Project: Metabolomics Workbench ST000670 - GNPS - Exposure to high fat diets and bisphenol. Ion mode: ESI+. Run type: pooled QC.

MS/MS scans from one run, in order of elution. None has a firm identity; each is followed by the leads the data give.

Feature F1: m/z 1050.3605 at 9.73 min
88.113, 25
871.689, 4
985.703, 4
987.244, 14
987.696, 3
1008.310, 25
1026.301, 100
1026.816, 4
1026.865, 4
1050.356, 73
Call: Precursor loses C3H6 to 1008.310. Small ions: 88.113 C5H14N+.

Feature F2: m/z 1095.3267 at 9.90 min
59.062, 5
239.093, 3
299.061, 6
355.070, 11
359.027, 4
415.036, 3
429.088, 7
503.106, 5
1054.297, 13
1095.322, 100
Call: Likely siloxane background ion.

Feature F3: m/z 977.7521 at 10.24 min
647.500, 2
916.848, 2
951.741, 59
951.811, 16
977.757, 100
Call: Tentative composition C63H102NaO6+.

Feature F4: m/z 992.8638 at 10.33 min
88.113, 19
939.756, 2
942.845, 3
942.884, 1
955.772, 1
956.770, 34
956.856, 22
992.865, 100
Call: Tentative composition C64H114NO6+. This scan alone may not settle the call.

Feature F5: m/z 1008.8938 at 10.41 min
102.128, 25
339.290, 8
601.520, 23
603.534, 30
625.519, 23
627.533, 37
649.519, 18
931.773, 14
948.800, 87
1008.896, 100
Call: Tentative composition C65H118NO6+.
Assigned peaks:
- 1008.896 = precursor
- 627.533 = C41H71O4+
- 625.519 = C41H69O4+
- 603.534 = C39H71O4+
- 601.520 = C39H69O4+
- 339.290 = C21H39O3+

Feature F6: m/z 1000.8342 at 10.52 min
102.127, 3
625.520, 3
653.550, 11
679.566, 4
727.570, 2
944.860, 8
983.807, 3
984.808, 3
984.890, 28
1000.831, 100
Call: Tentative composition C65H110NO6+.

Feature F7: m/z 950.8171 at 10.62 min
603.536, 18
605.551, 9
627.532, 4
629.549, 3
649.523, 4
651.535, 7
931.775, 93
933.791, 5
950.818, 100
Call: The ion is C61H108NO6+.

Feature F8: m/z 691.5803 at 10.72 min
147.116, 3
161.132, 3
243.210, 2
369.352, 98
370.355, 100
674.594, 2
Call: Ranked ion formulas (unconfirmed): C45H75N2O3+, score 0.10.

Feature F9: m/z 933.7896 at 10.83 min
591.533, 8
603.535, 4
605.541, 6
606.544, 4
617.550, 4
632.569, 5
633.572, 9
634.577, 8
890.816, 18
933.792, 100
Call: The ion is C59H106NaO6+. This ion alone may not settle the call.

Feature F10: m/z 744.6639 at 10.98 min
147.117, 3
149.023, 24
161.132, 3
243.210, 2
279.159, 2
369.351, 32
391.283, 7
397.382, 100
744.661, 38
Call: Tentatively CCC=CCC=CCC=CCC=CCC=CCCCCCC(=O)OC1CCC2(C)C(=CCC3C2CCC2(C)C(C(C)CCC(CC)C(C)C)CCC32)C1 or a related isomer (C51H82O2, [M+NH4]+).
Candidates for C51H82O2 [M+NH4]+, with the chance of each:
- CCC=CCC=CCC=CCC=CCC=CCCCCCC(=O)OC1CCC2(C)C(=CCC3C2CCC2(C)C(C(C)CCC(CC)C(C)C)CCC32)C1: 0.52
- not listed: 0.48
Assigned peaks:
- 744.661 = precursor
- 397.382 = C29H49+
- 369.351 = C27H45+

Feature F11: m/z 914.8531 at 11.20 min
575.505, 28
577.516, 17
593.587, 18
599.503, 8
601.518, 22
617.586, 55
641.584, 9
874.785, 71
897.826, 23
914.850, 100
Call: Tentative composition C59H112NO5+. Class: Glycerolipids.
Assigned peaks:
- 914.850 = precursor
- 897.826 = C59H109O5+ loss of NH3
- 641.584 = C43H77O3+
- 617.586 = C41H77O3+
- 601.518 = C39H69O4+
- 593.587 = C39H77O3+
- 577.516 = C37H69O4+
- 575.505 = C37H67O4+

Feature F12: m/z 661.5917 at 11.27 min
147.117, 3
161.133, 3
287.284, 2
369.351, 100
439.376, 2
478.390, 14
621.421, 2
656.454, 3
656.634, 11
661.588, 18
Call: Likely the lipid CE 17:0 (C44H78O2, [M+Na]+). This ion alone may not settle the call.

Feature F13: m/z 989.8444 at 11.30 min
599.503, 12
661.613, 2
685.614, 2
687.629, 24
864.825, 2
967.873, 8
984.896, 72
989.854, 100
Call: Tentative composition C63H114NaO6+.

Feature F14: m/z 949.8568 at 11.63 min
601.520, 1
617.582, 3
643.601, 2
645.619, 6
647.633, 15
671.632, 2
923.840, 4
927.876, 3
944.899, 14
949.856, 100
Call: Tentative composition C61H114NaO5+.
Assigned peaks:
- 949.856 = precursor
- 617.582 = C39H78NaO3+

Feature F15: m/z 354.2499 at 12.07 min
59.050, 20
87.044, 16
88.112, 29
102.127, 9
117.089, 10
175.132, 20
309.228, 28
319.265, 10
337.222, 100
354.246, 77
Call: Precursor loses NH3 to 337.222, CH3NO to 309.228. Ranked ion formulas (unconfirmed): C16H36NO7+, score 0.68. Assuming C16H36NO7+: peaks explained: 337.222 C16H33O7+, 309.228 C15H33O6+, 175.132 C9H19O3+, 87.044 C4H7O2+.

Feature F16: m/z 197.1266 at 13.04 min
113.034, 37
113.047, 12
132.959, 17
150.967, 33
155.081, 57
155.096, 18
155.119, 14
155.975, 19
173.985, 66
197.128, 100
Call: Ion C10H17N2O2+, likely [M+H]+ of C10H16N2O2; structure open.

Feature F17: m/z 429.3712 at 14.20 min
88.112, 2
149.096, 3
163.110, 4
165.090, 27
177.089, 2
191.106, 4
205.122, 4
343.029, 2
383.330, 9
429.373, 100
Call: Precursor loses C2H6O to 383.330. Small ions: 88.112 C5H14N+.

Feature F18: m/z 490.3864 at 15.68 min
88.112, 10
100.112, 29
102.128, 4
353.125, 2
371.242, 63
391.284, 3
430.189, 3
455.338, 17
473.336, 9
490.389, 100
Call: Small ions: 102.128 C6H16N+, 100.112 C6H14N+, 88.112 C5H14N+.

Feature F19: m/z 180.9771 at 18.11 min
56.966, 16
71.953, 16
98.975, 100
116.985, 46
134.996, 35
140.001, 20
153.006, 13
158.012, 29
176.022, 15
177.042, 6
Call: Probably not a sample metabolite as such: calcium adduct ion, CaC4H6O4Na+.
